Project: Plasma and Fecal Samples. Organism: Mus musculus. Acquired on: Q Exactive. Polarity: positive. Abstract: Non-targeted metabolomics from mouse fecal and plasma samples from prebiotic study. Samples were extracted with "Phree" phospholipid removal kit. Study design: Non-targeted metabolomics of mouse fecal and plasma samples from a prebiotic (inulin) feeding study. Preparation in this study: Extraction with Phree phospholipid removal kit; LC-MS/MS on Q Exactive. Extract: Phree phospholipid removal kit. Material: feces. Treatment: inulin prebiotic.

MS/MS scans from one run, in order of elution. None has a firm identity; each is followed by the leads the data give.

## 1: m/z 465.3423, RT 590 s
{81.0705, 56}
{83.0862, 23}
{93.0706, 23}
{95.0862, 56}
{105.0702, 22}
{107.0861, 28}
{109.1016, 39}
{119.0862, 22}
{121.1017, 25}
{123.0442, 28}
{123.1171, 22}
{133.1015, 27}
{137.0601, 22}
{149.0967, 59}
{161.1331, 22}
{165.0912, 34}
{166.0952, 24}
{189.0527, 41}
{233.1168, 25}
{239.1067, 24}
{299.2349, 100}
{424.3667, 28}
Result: Low-mass fragments fit 161.1331 C12H17+, 149.0967 C10H13O+, 133.1015 C10H13+, 123.1171 C9H15+, 121.1017 C9H13+, 119.0862 C9H11+, 109.1016 C8H13+, 107.0861 C8H11+, 105.0702 C8H9+, 95.0862 C7H11+, 93.0706 C7H9+, 83.0862 C6H11+, 81.0705 C6H9+.

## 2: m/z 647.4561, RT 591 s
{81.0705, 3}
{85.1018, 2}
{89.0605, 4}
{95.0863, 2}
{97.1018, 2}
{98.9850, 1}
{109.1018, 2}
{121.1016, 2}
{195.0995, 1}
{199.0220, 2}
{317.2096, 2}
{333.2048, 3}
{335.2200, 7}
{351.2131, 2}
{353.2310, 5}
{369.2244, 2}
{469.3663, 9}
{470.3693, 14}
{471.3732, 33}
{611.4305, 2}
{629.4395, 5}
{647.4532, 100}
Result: Low-mass fragments fit 121.1016 C9H13+, 109.1018 C8H13+, 97.1018 C7H13+, 95.0863 C7H11+, 89.0605 C4H9O2+, 85.1018 C6H13+, 81.0705 C6H9+.

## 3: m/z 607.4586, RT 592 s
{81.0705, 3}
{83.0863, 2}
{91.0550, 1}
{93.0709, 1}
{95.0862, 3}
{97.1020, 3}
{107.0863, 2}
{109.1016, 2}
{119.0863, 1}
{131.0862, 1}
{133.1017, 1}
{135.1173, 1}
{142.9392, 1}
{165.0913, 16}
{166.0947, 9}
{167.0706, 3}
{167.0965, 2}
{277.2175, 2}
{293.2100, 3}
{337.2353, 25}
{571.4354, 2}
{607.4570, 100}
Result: Low-mass fragments fit 119.0863 C9H11+, 109.1016 C8H13+, 107.0863 C8H11+, 97.1020 C7H13+, 95.0862 C7H11+, 91.0550 C7H7+, 83.0863 C6H11+, 81.0705 C6H9+.

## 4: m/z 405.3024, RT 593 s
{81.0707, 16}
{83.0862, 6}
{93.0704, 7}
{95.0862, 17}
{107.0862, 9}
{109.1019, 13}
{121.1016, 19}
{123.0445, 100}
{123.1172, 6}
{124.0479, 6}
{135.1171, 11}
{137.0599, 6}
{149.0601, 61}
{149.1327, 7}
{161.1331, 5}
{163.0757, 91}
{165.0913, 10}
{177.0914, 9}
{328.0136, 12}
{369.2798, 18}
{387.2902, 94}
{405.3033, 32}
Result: Likely formula C25H40O4 ([M+H]+, ion C25H41O4+). Class: Fatty Acyls. Estimated probability 0.89.
Annotated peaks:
  81.0707 = C6H9+
  83.0862 = C6H11+
  93.0704 = C7H9+
  95.0862 = C7H11+
  107.0862 = C8H11+
  109.1019 = C8H13+
  121.1016 = C9H13+
  123.0445 = C7H7O2+
  123.1172 = C9H15+
  135.1171 = C10H15+
  137.0599 = C8H9O2+
  149.0601 = C9H9O2+
  149.1327 = C11H17+
  161.1331 = C12H17+
  163.0757 = C10H11O2+
  165.0913 = C10H13O2+
  177.0914 = C11H13O2+
  369.2798 = C25H37O2+
  387.2902 = C25H39O3+
  405.3033 = C25H41O4+ precursor

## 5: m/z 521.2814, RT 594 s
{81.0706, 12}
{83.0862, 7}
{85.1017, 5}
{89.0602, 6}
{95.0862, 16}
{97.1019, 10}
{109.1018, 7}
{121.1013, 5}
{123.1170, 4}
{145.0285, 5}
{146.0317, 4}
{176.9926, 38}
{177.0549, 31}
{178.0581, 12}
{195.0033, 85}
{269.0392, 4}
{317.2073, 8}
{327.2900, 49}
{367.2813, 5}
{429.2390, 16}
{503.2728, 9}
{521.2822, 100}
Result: Neutral losses: H2O to 503.2728. Low-mass fragments fit 121.1013 C9H13+, 109.1018 C8H13+, 97.1019 C7H13+, 95.0862 C7H11+, 89.0602 C4H9O2+, 85.1017 C6H13+, 83.0862 C6H11+, 81.0706 C6H9+.

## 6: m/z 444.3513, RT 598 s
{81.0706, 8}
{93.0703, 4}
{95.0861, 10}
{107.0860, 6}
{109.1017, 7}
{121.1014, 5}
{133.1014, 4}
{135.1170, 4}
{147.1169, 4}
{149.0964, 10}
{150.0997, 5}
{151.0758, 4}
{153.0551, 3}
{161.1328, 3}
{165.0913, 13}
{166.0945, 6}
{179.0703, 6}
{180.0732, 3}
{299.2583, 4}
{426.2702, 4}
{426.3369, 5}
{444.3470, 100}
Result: Tentative formulas, best first: C25H50NO3S+ (score 0.73, explains 77%). Top candidate: [M+H]+ of C25H49NO3S. Assuming C25H50NO3S+: fragments: 299.2583 C18H35O3+, 165.0913 C10H13O2+, 161.1328 C12H17+, 153.0551 C8H9O3+, 151.0758 C9H11O2+, 149.0964 C10H13O+, 147.1169 C11H15+, 135.1170 C10H15+, 133.1014 C10H13+, 121.1014 C9H13+, 109.1017 C8H13+, 107.0860 C8H11+, 95.0861 C7H11+, 93.0703 C7H9+, 81.0706 C6H9+.

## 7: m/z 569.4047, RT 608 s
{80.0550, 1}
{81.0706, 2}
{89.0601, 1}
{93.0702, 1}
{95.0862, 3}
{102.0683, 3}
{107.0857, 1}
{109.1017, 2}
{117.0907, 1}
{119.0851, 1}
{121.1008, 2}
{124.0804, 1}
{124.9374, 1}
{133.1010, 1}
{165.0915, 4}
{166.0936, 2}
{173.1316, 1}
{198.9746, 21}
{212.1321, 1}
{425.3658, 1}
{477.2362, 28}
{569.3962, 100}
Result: Low-mass fragments fit 121.1008 C9H13+, 119.0851 C9H11+, 109.1017 C8H13+, 95.0862 C7H11+, 81.0706 C6H9+.

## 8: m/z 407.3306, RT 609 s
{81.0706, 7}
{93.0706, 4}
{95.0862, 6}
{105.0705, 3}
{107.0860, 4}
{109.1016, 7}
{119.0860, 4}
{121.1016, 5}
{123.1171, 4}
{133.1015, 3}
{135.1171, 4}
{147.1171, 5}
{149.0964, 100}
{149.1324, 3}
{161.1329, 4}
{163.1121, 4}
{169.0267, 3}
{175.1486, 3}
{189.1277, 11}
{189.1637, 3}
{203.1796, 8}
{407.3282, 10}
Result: Ion formula probably C29H43O+. Another ion of the same compound would help confirm this. Estimated probability 0.68.
Annotated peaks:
  81.0706 = C6H9+
  93.0706 = C7H9+
  95.0862 = C7H11+
  107.0860 = C8H11+
  109.1016 = C8H13+
  121.1016 = C9H13+
  135.1171 = C10H15+
  147.1171 = C11H15+
  149.0964 = C10H13O+
  163.1121 = C11H15O+
  189.1277 = C13H17O+
  203.1796 = C15H23+
  407.3282 = C29H43O+ precursor

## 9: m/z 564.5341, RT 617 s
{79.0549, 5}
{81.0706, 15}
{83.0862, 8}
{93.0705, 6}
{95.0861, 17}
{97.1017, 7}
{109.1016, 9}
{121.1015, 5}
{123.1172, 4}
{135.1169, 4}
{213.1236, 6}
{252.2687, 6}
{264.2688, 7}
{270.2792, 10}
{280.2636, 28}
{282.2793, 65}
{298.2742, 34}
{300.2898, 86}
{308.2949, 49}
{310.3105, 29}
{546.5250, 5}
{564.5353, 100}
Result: Probably Cer 36:2;O2, C36H69NO3, as [M+H]+. Estimated probability 0.76.
Annotated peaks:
  79.0549 = C6H7+
  81.0706 = C6H9+
  83.0862 = C6H11+
  93.0705 = C7H9+
  95.0861 = C7H11+
  97.1017 = C7H13+
  109.1016 = C8H13+
  121.1015 = C9H13+
  123.1172 = C9H15+
  135.1169 = C10H15+
  252.2687 = C17H34N+
  264.2688 = C18H34N+
  270.2792 = C17H36NO+
  280.2636 = C18H34NO+
  282.2793 = C18H36NO+
  298.2742 = C18H36NO2+
  300.2898 = C18H38NO2+
  308.2949 = C20H38NO+
  310.3105 = C20H40NO+
  546.5250 = C36H68NO2+
  564.5353 = C36H70NO3+ precursor

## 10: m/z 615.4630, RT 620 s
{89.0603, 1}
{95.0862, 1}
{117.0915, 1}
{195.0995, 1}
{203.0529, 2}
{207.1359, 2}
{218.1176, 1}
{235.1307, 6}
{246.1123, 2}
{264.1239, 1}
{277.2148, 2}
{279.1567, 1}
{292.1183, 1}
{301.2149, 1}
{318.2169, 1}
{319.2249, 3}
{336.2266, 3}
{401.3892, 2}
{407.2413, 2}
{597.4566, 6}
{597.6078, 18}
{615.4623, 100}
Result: Low-mass fragments fit 117.0915 C6H13O2+, 95.0862 C7H11+, 89.0603 C4H9O2+.

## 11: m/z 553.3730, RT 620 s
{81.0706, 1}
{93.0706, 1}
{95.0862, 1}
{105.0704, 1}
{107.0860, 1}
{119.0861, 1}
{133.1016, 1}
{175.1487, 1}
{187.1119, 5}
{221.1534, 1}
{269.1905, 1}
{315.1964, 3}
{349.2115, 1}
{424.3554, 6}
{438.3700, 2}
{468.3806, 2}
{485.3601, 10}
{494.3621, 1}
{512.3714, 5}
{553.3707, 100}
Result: Low-mass fragments fit 133.1016 C10H13+, 119.0861 C9H11+, 107.0860 C8H11+, 105.0704 C8H9+, 95.0862 C7H11+, 93.0706 C7H9+, 81.0706 C6H9+.

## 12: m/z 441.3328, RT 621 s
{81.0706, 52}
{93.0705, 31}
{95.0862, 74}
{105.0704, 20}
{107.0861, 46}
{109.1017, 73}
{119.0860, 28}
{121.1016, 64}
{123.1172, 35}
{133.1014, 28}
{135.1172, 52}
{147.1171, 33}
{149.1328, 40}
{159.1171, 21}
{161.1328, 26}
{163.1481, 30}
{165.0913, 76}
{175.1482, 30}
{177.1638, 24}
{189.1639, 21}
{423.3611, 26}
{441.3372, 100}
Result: Tentative formulas, best first: C24H45N2O5+ (score 0.76, explains 96%). Assuming C24H45N2O5+: peaks explained: 189.1639 C14H21+, 177.1638 C13H21+, 175.1482 C13H19+, 165.0913 C10H13O2+, 163.1481 C12H19+, 161.1328 C12H17+, 159.1171 C12H15+, 149.1328 C11H17+, 147.1171 C11H15+, 135.1172 C10H15+, 133.1014 C10H13+, 123.1172 C9H15+, 121.1016 C9H13+, 119.0860 C9H11+, 109.1017 C8H13+, 107.0861 C8H11+, 105.0704 C8H9+, 95.0862 C7H11+, 93.0705 C7H9+, 81.0706 C6H9+.

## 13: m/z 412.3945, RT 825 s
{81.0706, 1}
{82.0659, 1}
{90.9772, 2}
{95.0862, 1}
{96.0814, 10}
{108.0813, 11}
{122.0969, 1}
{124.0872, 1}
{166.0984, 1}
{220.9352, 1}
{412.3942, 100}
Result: Likely formula C29H49N ([M+H]+, ion C29H50N+). Class: Steroids and steroid derivatives. Estimated probability 0.82.
Annotated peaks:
  81.0706 = C6H9+
  82.0659 = C5H8N+
  95.0862 = C7H11+
  96.0814 = C6H10N+
  108.0813 = C7H10N+
  122.0969 = C8H12N+
  412.3942 = C29H50N+ precursor
Chance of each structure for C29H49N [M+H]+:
  0.19 CCC(CCC(C)C1CCC2C3CCC4=CC(=N)CCC4(C)C3CCC12C)C(C)C (in silico)
  0.81 something else
